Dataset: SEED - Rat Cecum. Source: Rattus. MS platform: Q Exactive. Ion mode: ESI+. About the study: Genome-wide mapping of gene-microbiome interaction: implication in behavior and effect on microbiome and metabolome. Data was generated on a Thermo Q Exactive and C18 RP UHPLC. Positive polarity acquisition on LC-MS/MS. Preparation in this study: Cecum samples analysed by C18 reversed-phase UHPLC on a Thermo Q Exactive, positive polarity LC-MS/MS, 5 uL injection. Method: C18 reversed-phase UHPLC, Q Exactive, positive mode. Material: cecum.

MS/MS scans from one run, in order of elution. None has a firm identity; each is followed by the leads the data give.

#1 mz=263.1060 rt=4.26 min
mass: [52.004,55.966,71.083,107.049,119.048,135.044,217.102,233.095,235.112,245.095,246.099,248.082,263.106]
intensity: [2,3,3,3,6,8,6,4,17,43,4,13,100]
ion: [null,null,null,"C7H7O+","C8H7O+","C8H7O2+","C17H13+","C17H13O+","C17H15O+","C18H13O+",null,"C17H12O2+•","precursor"]
Annotation: C18H15O2+; most likely C18H14O2 as [M+H]+. No structure assigned. (p = 0.71)

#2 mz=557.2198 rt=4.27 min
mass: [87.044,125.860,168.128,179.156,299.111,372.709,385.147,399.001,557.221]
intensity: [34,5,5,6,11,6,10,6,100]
ion: ["C4H7O2+",null,null,null,"C12H20NaO7+",null,"C16H26NaO9+",null,"precursor"]
Annotation: Ion formula probably C24H38NaO13+. (p = 0.71)

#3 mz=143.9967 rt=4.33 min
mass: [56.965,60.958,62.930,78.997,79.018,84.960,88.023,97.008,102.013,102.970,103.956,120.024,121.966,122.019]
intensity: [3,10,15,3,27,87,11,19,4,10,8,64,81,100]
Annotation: Reads as inorganic or metal-containing ion. A better scan would help confirm this. (p = 0.78)

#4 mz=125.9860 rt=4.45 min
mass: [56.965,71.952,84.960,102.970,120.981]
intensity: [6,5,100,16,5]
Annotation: Likely calcium adduct ion: CaC3H4NO2+. (p = 0.65)

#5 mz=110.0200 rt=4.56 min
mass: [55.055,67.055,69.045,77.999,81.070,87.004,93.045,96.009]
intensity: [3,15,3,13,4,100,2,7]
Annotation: Likely magnesium adduct ion: MgC2H4N3O+. A better scan would help confirm this. (p = 0.90)

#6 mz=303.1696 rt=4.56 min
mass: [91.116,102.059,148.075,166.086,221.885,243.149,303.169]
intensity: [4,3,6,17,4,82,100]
ion: [null,null,"C9H10NO+","C9H12NO2+",null,"C15H19N2O+","precursor"]
Annotation: [M+H]+ of C17H22N2O3; a weak lead is CCC1=C(C)C(=O)NC1=Cc1[nH]c(C)c(CCC(=O)O)c1C or something close to it. Likely class: Tetrapyrroles and derivatives. (p = 0.51).
Ranked candidates for C17H22N2O3 [M+H]+: CCC1=C(C)C(=O)NC1=Cc1[nH]c(C)c(CCC(=O)O)c1C, p=0.29 | CCC1=C(CC)C(=Cc2[nH]cc(CCC(=O)O)c2C)NC1=O, p=0.05 | CCC1=C(C)C(=O)NC1=Cc1cc(C)c(CCCC(=O)O)[nH]1, p=0.04 | none of these, p=0.62

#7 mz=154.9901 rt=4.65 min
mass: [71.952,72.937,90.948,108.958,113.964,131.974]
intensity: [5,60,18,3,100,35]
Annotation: Reads as inorganic or metal-containing ion. (p = 0.80)

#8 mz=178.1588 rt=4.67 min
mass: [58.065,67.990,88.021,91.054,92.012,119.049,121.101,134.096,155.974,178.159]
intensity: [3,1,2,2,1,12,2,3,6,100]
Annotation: Ion formula probably C12H20N+.

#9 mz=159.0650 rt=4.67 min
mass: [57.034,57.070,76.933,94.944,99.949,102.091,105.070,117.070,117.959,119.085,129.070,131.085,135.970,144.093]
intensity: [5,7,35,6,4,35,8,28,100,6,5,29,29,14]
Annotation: Reads as inorganic or metal-containing ion. A better scan would help confirm this. (p = 0.78)

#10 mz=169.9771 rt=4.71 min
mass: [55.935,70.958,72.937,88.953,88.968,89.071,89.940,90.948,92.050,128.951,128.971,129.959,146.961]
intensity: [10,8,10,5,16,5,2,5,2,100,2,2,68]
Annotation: Reads as inorganic or metal-containing ion. (p = 0.80)

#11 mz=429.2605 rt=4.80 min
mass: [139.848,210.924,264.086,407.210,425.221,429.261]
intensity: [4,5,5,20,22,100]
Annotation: Ion formula probably C24H38NaO5+. A better scan would help confirm this.

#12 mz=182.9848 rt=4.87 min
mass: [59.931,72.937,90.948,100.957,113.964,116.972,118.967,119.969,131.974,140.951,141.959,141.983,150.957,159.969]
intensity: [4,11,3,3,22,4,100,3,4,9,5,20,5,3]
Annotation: Reads as inorganic or metal-containing ion. (p = 0.80)

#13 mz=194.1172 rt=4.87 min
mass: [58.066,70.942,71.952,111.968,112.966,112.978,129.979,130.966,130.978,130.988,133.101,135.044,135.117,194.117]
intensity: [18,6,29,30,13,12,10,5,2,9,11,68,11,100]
ion: ["C3H8N+",null,null,null,null,null,null,null,null,null,"C10H13+","C8H7O2+","C10H15+","precursor"]
Annotation: C11H16NO2+; most likely C11H16NO2 as [M]+. No structure assigned. (p = 0.79).
Ranked candidates for C11H16NO2 [M]+: (4-carboxyphenyl)methyl-trimethylazanium, C[N+](C)(C)Cc1ccc(C(=O)O)cc1, p=0.48 | (3-carboxyphenyl)methyl-trimethylazanium, C[N+](C)(C)Cc1cccc(C(=O)O)c1, p=0.03 | none of these, p=0.49

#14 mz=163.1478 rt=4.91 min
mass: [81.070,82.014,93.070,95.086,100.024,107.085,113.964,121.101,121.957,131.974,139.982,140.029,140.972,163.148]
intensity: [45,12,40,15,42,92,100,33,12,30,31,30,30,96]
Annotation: Ion formula C12H19+; adduct and structure open.

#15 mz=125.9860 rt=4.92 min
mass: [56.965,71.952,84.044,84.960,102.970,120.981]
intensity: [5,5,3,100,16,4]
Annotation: Likely calcium adduct ion: CaC3H4NO2+. (p = 0.65)
